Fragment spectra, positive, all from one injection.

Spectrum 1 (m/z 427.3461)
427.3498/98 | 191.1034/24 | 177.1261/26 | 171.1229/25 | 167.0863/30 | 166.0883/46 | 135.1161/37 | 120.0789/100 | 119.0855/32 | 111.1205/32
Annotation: Low-mass fragments fit 135.1161 C10H15+, 119.0855 C9H11+. RT 6.9 min.

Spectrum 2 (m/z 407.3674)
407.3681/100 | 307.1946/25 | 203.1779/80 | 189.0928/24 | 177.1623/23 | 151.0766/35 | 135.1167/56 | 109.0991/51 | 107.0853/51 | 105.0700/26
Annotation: Ion formula probably C30H47+. Much of the strong signal is not assigned to this ion. RT 8.4 min.

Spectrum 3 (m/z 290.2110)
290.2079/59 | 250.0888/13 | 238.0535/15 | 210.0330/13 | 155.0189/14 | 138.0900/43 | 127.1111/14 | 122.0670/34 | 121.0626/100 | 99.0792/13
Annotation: Unknown. RT 4.4 min.

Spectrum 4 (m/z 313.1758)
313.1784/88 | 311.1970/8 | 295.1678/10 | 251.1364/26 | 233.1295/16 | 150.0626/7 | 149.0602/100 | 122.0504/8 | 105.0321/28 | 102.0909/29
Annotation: Candidate ion formulas, none certain: C15H25N2O5+, score 0.69. Top candidate: [M+H]+ of C15H24N2O5. Under C15H25N2O5+: peaks explained: 149.0602 C9H9O2+, 102.0909 C5H12NO+. RT 2.7 min.

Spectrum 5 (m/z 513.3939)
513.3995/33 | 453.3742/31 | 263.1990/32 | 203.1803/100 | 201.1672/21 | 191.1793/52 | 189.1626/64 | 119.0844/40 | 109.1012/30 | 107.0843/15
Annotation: Low-mass fragments fit 109.1012 C8H13+. RT 8.8 min.

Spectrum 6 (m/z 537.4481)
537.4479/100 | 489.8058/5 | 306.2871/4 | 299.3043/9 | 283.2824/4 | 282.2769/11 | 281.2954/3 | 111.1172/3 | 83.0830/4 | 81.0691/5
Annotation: Low-mass fragments fit 111.1172 C8H15+, 81.0691 C6H9+. RT 9.7 min.

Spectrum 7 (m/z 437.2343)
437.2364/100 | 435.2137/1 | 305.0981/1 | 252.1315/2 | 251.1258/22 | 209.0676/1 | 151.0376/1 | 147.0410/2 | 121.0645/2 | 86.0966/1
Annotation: Ion formula probably C18H38NaO10+. Another ion of the same compound would help confirm this. RT 2.8 min.

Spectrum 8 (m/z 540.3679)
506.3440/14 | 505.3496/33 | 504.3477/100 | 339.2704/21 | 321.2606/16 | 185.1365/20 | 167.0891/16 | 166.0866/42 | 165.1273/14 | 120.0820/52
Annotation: Tentatively Phenylalanine conjugated chenodeoxycholic acid, CC(CCC(=O)NC(Cc1ccccc1)C(=O)O)C1CCC2C3C(O)CC4CC(O)CCC4(C)C3CCC12C or a related isomer (C33H49NO5, [M+H]+). RT 4.9 min.

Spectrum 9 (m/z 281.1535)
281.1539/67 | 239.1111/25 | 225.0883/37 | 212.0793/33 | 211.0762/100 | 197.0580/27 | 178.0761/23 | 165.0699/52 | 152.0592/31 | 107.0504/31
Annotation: Composition C19H21O2+; not identified further. RT 3.3 min.

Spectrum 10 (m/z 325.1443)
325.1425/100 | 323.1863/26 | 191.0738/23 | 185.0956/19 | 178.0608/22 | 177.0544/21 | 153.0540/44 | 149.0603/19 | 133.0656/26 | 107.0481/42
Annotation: Unknown. RT 3.4 min.

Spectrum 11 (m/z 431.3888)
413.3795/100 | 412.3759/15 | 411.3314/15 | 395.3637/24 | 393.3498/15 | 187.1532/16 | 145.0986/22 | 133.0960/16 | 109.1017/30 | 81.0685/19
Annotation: Ion formula probably C29H51O2+. RT 7.6 min.

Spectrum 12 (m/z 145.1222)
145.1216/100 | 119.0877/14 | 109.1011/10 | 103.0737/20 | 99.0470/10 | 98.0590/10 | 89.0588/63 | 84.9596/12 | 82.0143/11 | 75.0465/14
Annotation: C8H17O2+; most likely C8H16O2 as [M+H]+. No structure assigned. RT 4.0 min.

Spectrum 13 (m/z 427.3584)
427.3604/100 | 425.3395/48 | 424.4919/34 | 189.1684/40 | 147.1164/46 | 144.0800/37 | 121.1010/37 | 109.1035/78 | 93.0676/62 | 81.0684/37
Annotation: Low-mass fragments fit 147.1164 C11H15+, 144.0800 C10H10N+, 121.1010 C9H13+. RT 7.7 min.

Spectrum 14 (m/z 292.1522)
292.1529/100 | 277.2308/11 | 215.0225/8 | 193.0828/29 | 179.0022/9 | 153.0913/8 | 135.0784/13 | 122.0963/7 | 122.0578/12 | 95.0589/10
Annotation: Ion formula probably C14H23NNaO4+. RT 3.4 min.

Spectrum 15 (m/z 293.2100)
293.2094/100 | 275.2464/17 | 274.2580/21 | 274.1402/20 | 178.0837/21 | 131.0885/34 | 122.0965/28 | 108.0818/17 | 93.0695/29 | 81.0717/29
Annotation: Composition C18H29O3+; not identified further. This scan alone may not settle the call. Much of the strong signal is not assigned to this ion. RT 4.9 min.

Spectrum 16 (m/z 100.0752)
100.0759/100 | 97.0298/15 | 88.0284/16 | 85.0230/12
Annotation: Ion formula probably C5H10NO+. This scan alone may not settle the call. RT 2.4 min.

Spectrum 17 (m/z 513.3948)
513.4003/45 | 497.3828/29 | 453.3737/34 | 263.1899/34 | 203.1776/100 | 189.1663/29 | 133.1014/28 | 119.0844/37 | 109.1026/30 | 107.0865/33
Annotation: Composition C33H53O4+; not identified further. RT 7.7 min.

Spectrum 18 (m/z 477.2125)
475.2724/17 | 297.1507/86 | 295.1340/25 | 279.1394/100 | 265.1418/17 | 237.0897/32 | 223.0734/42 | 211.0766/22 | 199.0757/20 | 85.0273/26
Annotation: Composition C25H33O9+; not identified further. This scan alone may not settle the call. RT 3.1 min.

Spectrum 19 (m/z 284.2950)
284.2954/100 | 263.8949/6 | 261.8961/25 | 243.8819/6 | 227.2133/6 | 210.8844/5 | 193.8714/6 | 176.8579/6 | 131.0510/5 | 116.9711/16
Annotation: Ion formula probably C18H38NO+. Possibly formed in the source. RT 8.3 min.

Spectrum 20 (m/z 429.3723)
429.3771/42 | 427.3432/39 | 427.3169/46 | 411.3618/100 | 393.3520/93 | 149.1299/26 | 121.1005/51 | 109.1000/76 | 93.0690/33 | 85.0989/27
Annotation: Composition C29H49O2+; not identified further. RT 7.6 min.

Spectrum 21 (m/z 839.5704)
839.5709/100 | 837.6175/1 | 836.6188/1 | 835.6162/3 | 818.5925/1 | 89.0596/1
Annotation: Ion formula probably C41H84NaO15+. Another ion of the same compound would help confirm this. RT 5.9 min.

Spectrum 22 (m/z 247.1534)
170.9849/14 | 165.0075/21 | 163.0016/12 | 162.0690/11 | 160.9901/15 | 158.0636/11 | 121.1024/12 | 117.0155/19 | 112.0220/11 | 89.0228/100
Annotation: Ion formula probably C12H23O5+. This scan alone may not settle the call. RT 4.1 min.

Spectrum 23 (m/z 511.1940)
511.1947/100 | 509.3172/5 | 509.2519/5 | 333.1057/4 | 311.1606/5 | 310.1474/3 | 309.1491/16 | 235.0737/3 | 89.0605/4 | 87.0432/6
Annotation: Ion formula probably C26H32NaO9+. Estimated probability 0.83. RT 3.4 min.
Peak formulas, by exact mass: 87.0432 C4H7O2+; 89.0605 C4H9O2+; 309.1491 C20H21O3+; 311.1606 C18H24NaO3+; 511.1947 precursor

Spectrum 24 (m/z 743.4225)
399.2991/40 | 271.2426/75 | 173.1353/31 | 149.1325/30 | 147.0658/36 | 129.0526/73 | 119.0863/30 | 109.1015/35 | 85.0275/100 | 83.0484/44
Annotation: C38H63O14+; most likely C38H62O14 as [M+H]+. No structure assigned. This scan alone may not settle the call. Estimated probability 0.71. RT 3.9 min.
Peak formulas, by exact mass: 83.0484 C5H7O+; 85.0275 C4H5O2+; 109.1015 C8H13+; 119.0863 C9H11+; 147.0658 C6H11O4+; 149.1325 C11H17+; 271.2426 C20H31+

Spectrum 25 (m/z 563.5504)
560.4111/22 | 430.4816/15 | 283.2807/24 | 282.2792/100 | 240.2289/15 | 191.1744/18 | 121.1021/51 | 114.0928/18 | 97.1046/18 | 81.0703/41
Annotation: Ion formula probably C36H71N2O2+. RT 6.8 min.

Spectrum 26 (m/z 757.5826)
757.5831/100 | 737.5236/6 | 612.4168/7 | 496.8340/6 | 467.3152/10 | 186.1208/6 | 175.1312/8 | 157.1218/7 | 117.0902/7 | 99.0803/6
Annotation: Low-mass fragments fit 157.1218 C9H17O2+, 99.0803 C6H11O+. RT 9.3 min.

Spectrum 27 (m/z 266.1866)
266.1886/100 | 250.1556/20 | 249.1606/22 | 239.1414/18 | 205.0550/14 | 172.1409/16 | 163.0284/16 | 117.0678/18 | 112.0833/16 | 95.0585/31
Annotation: Precursor loses NH3 to 249.1606. RT 2.0 min.

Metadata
Species: Homo sapiens
Mass spectrometer: maXis
Preparation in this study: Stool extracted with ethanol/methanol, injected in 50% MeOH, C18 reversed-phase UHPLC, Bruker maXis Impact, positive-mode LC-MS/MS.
Material: stool
Recent antibiotic use: <1 month
Extract: ethanol extraction
Project: CMI - UVA Fecal Metabolomics 10.11.2018
